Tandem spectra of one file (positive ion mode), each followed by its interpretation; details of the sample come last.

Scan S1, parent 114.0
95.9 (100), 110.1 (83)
Likely inorganic or metal-containing ion. A better scan would help confirm this. tR 162 s. Energy setting: 15.

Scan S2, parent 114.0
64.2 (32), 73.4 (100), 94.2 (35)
Likely inorganic or metal-containing ion. A better scan would help confirm this. tR 165 s. Energy setting: 15.

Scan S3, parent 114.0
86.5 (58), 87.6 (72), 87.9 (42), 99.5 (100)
Likely inorganic or metal-containing ion. A better scan would help confirm this. tR 168 s. Energy setting: 15.

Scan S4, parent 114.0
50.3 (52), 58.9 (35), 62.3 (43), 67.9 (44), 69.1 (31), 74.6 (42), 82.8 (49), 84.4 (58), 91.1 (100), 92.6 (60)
Likely inorganic or metal-containing ion. A better scan would help confirm this. tR 169 s. Energy setting: 15.

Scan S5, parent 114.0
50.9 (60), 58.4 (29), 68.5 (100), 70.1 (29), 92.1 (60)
Likely inorganic or metal-containing ion. A better scan would help confirm this. tR 170 s. Energy setting: 15.

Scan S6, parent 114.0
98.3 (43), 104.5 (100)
Likely inorganic or metal-containing ion. A better scan would help confirm this. tR 171 s. Energy setting: 15.

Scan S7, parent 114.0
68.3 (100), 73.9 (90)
Likely inorganic or metal-containing ion. A better scan would help confirm this. tR 172 s. Energy setting: 15.

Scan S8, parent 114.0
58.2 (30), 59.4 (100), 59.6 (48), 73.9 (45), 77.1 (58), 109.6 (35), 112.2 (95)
Likely inorganic or metal-containing ion. A better scan would help confirm this. tR 174 s. Energy setting: 15.

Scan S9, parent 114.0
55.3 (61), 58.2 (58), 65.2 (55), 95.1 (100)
Likely inorganic or metal-containing ion. A better scan would help confirm this. tR 176 s. Energy setting: 15.

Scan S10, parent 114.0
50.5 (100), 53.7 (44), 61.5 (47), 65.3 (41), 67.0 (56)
Likely inorganic or metal-containing ion. A better scan would help confirm this. tR 177 s. Energy setting: 15.

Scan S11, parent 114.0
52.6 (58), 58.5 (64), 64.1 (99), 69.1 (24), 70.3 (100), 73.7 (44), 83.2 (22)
Likely inorganic or metal-containing ion. A better scan would help confirm this. tR 178 s. Energy setting: 15.

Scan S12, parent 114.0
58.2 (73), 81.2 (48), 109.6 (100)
Likely inorganic or metal-containing ion. A better scan would help confirm this. tR 180 s. Energy setting: 15.

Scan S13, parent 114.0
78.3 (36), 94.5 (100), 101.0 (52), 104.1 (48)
Likely inorganic or metal-containing ion. A better scan would help confirm this. tR 219 s. Energy setting: 15.

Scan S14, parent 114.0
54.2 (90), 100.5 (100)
Likely inorganic or metal-containing ion. A better scan would help confirm this. tR 220 s. Energy setting: 15.

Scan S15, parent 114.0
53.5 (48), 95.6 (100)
Likely inorganic or metal-containing ion. A better scan would help confirm this. tR 222 s. Energy setting: 15.

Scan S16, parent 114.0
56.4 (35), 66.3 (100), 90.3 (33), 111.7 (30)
Likely inorganic or metal-containing ion. A better scan would help confirm this. tR 224 s. Energy setting: 15.

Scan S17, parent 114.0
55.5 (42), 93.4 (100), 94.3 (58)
Likely inorganic or metal-containing ion. A better scan would help confirm this. tR 227 s. Energy setting: 15.

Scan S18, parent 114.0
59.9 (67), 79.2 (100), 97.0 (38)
Likely inorganic or metal-containing ion. A better scan would help confirm this. tR 229 s. Energy setting: 15.

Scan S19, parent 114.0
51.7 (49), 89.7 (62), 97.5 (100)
Likely inorganic or metal-containing ion. A better scan would help confirm this. tR 230 s. Energy setting: 15.

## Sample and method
Mass spectrometer: Waters SYNAPT G2-S
